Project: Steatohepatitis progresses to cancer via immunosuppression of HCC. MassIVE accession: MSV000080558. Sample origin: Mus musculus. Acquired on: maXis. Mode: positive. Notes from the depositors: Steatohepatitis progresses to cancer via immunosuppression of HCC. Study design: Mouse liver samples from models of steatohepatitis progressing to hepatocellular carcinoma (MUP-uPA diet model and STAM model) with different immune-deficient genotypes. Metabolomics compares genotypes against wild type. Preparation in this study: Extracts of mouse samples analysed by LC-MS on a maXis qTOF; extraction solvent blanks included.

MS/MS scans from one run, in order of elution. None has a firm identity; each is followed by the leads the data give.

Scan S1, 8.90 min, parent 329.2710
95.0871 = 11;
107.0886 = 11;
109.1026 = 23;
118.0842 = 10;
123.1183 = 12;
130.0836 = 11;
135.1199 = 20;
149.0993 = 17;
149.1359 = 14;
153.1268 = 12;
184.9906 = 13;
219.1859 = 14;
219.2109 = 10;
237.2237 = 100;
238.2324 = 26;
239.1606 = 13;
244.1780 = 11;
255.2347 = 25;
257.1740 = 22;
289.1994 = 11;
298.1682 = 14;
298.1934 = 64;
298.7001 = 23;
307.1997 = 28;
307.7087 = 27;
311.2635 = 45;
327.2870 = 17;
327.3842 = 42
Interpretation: Tentative composition C19H37O4+. Much of the strong signal is not assigned to this ion.

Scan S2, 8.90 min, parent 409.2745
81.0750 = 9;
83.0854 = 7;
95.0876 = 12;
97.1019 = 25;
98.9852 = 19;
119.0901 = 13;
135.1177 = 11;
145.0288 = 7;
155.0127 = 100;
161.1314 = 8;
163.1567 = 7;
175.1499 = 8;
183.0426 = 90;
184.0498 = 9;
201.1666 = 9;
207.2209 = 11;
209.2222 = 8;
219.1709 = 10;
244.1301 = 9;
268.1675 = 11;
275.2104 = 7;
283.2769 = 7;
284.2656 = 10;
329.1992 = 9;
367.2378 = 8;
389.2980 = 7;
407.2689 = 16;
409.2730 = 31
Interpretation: Low-mass fragments fit 163.1567 C6H19N4O+, 135.1177 C10H15+, 97.1019 C7H13+, 95.0876 C7H11+, 83.0854 C6H11+.

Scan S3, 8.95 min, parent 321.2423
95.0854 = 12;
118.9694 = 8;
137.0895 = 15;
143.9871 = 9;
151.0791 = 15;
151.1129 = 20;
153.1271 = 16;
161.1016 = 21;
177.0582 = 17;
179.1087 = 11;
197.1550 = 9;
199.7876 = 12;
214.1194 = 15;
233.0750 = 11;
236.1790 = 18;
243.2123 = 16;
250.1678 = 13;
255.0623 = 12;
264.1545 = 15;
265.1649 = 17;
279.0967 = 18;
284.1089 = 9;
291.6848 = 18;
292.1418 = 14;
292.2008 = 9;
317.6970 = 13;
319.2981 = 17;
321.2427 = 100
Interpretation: Tentative composition C20H33O3+. This scan alone may not settle the call. Much of the strong signal is not assigned to this ion.

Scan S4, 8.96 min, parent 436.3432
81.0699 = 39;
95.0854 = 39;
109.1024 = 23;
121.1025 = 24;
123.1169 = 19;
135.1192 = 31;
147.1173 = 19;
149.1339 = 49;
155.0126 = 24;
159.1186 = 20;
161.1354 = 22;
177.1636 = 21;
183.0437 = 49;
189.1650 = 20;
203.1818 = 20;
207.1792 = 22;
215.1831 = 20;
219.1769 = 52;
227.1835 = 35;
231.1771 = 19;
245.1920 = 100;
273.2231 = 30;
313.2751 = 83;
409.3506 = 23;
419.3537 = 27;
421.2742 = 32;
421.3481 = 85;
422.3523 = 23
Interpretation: Tentative composition C26H46NO4+. Estimated probability 0.76.
Fragment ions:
  313.2751 C19H37O3+
  273.2231 C19H29O+
  245.1920 C17H25O+
  231.1771 C16H23O+
  219.1769 C15H23O+
  203.1818 C15H23+
  189.1650 C14H21+
  177.1636 C13H21+
  159.1186 C12H15+
  149.1339 C11H17+
  147.1173 C11H15+
  123.1169 C9H15+
  121.1025 C9H13+
  109.1024 C8H13+
  95.0854 C7H11+
  81.0699 C6H9+

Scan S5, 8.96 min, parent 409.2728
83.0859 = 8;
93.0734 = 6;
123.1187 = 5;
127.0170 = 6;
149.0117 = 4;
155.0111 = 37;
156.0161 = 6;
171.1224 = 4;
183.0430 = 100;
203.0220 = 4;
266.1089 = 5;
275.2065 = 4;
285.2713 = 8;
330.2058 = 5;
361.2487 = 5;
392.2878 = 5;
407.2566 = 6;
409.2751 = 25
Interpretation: Tentative composition C20H42O6P+. Estimated probability 0.57.
Possible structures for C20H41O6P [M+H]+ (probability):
  dimethyl (2-tetradecyl-1,3-dioxan-5-yl) phosphate, CCCCCCCCCCCCCCC1OCC(OP(=O)(OC)OC)CO1: 0.16
  (5-pentadecyl-1,4-dioxan-2-yl)methyl dihydrogen phosphate, CCCCCCCCCCCCCCCC1COC(COP(=O)(O)O)CO1: 0.07
  something else: 0.77
Fragment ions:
  409.2751 C20H42O6P+ precursor
  361.2487 C19H38O4P+ (loss of CH4O2)
  155.0111 C3H8O5P+
  123.1187 C9H15+
  83.0859 C6H11+

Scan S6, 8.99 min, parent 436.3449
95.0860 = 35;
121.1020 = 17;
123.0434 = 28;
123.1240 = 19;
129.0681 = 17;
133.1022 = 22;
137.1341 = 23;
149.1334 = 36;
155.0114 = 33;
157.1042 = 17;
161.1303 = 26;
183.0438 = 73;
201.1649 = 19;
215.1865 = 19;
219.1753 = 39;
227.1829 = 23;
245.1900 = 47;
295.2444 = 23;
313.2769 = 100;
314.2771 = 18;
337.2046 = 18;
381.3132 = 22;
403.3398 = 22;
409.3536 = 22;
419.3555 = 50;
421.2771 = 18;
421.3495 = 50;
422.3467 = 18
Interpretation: Tentative composition C26H46NO4+.

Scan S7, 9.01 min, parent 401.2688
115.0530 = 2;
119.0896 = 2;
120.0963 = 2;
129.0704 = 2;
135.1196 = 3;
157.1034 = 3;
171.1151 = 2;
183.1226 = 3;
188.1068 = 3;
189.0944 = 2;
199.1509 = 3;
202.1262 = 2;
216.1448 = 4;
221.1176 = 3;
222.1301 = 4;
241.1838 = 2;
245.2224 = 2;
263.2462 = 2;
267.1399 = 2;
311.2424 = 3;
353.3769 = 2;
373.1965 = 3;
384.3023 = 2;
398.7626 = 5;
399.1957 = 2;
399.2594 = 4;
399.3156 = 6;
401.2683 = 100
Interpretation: Tentative composition C25H37O4+. This scan alone may not settle the call.

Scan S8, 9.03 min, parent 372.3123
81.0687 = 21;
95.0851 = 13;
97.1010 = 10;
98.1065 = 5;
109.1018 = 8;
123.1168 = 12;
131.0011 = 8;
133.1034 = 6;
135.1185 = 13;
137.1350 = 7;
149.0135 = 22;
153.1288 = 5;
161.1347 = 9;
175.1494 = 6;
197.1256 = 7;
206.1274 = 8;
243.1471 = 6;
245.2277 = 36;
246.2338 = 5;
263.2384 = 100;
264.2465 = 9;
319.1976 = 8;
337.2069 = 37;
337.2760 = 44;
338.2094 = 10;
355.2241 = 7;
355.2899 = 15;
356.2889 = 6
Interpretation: Likely formula C21H38O4 ([M+NH4]+, ion C21H42NO4+). Estimated probability 0.96.
Fragment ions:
  337.2760 C21H37O3+ (loss of H2O + NH3)
  263.2384 C18H31O+
  245.2277 C18H29+
  175.1494 C13H19+
  161.1347 C12H17+
  153.1288 C10H17O+
  135.1185 C10H15+
  123.1168 C9H15+
  109.1018 C8H13+
  97.1010 C7H13+
  95.0851 C7H11+
  81.0687 C6H9+

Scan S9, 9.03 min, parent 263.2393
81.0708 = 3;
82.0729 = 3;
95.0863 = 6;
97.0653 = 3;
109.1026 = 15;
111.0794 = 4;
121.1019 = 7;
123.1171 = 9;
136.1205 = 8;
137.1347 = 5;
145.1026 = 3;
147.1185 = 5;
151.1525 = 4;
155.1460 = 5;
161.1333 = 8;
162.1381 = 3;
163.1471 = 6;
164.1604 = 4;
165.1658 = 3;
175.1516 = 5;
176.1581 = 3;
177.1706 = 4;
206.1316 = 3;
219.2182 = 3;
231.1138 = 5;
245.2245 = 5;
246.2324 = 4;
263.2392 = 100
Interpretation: Ion formula C18H31O+; adduct and structure open. Possibly formed in the source.

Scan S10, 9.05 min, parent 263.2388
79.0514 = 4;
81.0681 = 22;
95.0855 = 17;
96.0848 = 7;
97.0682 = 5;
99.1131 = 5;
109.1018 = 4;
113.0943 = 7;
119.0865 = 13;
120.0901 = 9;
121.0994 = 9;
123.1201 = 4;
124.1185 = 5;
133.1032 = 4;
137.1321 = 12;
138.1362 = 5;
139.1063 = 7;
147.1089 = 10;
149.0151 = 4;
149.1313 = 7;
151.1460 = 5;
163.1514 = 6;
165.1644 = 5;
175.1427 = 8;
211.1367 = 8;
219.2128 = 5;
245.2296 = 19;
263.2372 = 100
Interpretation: Ion formula C18H31O+; adduct and structure open. Possibly formed in the source.

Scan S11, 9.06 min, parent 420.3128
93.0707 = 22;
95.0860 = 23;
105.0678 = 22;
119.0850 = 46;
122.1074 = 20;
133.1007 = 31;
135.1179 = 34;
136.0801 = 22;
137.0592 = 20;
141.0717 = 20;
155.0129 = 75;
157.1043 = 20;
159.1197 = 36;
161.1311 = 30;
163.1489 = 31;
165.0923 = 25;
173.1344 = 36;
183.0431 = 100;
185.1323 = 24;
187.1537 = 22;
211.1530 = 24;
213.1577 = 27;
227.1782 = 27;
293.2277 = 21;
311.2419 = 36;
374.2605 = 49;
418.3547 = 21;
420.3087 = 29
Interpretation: Tentative composition C25H42NO4+. Estimated probability 0.61.
Fragment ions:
  420.3087 C25H42NO4+ precursor
  293.2277 C22H29+
  227.1782 C17H23+
  185.1323 C14H17+
  183.0431 C12H7O2+
  173.1344 C13H17+
  165.0923 C10H13O2+
  163.1489 C12H19+
  141.0717 C11H9+
  137.0592 C8H9O2+
  135.1179 C10H15+
  133.1007 C10H13+
  119.0850 C9H11+
  95.0860 C7H11+
  93.0707 C7H9+

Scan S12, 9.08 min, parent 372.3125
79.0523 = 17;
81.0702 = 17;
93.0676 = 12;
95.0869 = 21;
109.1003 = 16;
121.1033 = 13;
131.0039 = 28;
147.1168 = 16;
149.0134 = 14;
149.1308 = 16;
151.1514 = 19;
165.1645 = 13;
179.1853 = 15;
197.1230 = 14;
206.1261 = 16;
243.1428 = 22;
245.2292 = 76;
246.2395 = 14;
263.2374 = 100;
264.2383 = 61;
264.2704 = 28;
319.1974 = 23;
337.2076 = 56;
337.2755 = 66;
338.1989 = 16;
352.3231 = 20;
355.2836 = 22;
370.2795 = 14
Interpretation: Ion formula C21H42NO4+; adduct and structure open. This scan alone may not settle the call. Estimated probability 0.93.
Fragment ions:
  355.2836 C21H39O4+ (loss of NH3)
  337.2755 C21H37O3+ (loss of H2O + NH3)
  264.2704 C18H34N+
  263.2374 C18H31O+
  245.2292 C18H29+
  165.1645 C12H21+
  147.1168 C11H15+
  121.1033 C9H13+
  109.1003 C8H13+
  95.0869 C7H11+
  81.0702 C6H9+

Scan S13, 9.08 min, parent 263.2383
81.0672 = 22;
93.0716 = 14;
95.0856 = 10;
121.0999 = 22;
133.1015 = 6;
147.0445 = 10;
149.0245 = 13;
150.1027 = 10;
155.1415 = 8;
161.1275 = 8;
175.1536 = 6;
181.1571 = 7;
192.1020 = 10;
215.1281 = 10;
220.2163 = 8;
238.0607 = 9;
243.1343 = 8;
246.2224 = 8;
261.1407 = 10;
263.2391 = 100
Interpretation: Ion formula C18H31O+; adduct and structure open. This scan alone may not settle the call.

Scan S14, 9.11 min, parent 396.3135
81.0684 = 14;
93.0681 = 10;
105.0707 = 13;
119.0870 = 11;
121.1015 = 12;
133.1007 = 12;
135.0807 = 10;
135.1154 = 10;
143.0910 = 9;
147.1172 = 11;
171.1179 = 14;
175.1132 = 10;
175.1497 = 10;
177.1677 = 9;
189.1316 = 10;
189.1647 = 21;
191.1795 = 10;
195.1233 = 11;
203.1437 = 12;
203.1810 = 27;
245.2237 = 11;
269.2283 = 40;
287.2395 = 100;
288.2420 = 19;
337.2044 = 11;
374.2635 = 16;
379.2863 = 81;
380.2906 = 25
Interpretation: Tentatively the lipid MG 20:4 (C23H38O4, [M+NH4]+). Estimated probability 0.67.
Fragment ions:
  379.2863 C23H39O4+ (loss of NH3)
  287.2395 C20H31O+
  269.2283 C20H29+
  203.1810 C15H23+
  203.1437 C14H19O+
  191.1795 C14H23+
  189.1647 C14H21+
  175.1497 C13H19+
  175.1132 C12H15O+
  171.1179 C13H15+
  147.1172 C11H15+
  135.0807 C9H11O+
  133.1007 C10H13+
  121.1015 C9H13+
  119.0870 C9H11+
  105.0707 C8H9+

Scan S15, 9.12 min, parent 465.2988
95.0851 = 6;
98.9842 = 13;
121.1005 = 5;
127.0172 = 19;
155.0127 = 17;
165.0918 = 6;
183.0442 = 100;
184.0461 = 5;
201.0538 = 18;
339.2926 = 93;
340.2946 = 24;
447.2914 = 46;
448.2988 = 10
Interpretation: Likely formula C23H45O7P ([M+H]+, ion C23H46O7P+). Class: Glycerophospholipids. Estimated probability 0.94.
Possible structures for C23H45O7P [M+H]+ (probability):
  CCCCCCCCC=CCCCCCCCC(=O)OCC(O)COP(=O)(O)OCC: 0.48
  CCCCCCCCC=CCCCCCCCC(=O)OCC(O)COP(=O)(OC)OC: 0.19
  something else: 0.33
Fragment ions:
  447.2914 C23H44O6P+ (loss of H2O)
  339.2926 C21H39O3+
  165.0918 C10H13O2+
  121.1005 C9H13+
  98.9842 H4O4P+
  95.0851 C7H11+

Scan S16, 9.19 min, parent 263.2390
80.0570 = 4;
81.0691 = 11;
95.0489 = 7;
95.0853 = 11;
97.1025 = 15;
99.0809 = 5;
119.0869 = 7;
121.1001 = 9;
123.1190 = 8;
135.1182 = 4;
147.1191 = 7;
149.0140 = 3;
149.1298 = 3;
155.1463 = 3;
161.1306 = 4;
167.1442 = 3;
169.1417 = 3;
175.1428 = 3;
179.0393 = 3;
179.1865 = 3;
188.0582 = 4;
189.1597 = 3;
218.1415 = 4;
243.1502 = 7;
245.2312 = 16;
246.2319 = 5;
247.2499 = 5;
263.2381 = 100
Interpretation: Ion formula C18H31O+; adduct and structure open. Possibly formed in the source.

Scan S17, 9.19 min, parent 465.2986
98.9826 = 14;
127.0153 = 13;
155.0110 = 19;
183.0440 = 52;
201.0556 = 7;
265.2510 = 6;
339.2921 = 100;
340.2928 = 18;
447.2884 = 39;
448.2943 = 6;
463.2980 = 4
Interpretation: Tentative composition C23H46O7P+. This scan alone may not settle the call. Estimated probability 0.74.
Possible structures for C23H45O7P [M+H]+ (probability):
  CCCCCCCCC=CCCCCCCCC(=O)OCC(O)COP(=O)(O)OCC: 0.24
  CCCCCCCCC=CCCCCCCCC(=O)OCC(O)COP(=O)(OC)OC: 0.10
  something else: 0.66
Fragment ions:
  447.2884 C23H44O6P+ (loss of H2O)
  339.2921 C21H39O3+
  265.2510 C18H33O+
  155.0110 C3H8O5P+
  127.0153 C2H8O4P+

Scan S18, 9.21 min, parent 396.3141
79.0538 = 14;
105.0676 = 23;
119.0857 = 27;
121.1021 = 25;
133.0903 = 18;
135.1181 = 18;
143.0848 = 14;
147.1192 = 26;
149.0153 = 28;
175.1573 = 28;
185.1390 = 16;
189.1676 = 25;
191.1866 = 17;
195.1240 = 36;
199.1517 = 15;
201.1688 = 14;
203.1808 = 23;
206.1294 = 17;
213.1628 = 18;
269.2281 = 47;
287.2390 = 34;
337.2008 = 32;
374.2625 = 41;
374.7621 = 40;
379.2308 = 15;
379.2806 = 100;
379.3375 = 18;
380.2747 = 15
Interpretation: Ion formula C23H42NO4+; adduct and structure open. This scan alone may not settle the call.

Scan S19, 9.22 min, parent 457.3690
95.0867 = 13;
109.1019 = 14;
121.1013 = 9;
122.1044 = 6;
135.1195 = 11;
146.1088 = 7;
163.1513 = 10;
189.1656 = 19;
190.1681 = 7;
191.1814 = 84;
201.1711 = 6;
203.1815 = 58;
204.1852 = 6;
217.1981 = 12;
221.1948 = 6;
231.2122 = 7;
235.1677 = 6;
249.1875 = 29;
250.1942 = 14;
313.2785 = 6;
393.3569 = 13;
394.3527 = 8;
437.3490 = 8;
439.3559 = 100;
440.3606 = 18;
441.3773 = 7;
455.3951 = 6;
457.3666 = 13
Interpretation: [M+H]+ of C30H48O3; a weak lead is Oleanolic acid, CC1(C)CCC2(C(=O)O)CCC3(C)C(=CCC4C5(C)CCC(O)C(C)(C)C5CCC43C)C2C1 or something close to it. Class: Prenol lipids. Estimated probability 0.63.
Possible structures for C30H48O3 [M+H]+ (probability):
  Oleanolic acid, CC1(C)CCC2(C(=O)O)CCC3(C)C(=CCC4C5(C)CCC(O)C(C)(C)C5CCC43C)C2C1: 0.19
  Ursolic acid, CC1CCC2(C(=O)O)CCC3(C)C(=CCC4C5(C)CCC(O)C(C)(C)C5CCC43C)C2C1C: 0.12
  Katonic acid, CC1(C(=O)O)CCC2(C)CCC3(C)C(=CCC4C5(C)CCC(O)C(C)(C)C5CCC43C)C2C1: 0.07
  Ursolic acid (Malol), CC1CC(C(=O)O)C2CCC3(C)C(=CCC4C5(C)CCC(O)C(C)(C)C5CCC43C)C2C1C: 0.05
  Oleanolic Acid (Caryophyllin), CC1(C)CC(C(=O)O)C2CCC3(C)C(=CCC4C5(C)CCC(O)C(C)(C)C5CCC43C)C2C1: 0.05
  something else: 0.52
Fragment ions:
  457.3666 C30H49O3+ precursor
  439.3559 C30H47O2+ (loss of H2O)
  393.3569 C29H45+ (loss of CH2O2 + H2O)
  249.1875 C16H25O2+
  235.1677 C15H23O2+
  231.2122 C17H27+
  217.1981 C16H25+
  203.1815 C15H23+
  191.1814 C14H23+
  189.1656 C14H21+
  121.1013 C9H13+
  109.1019 C8H13+
  95.0867 C7H11+
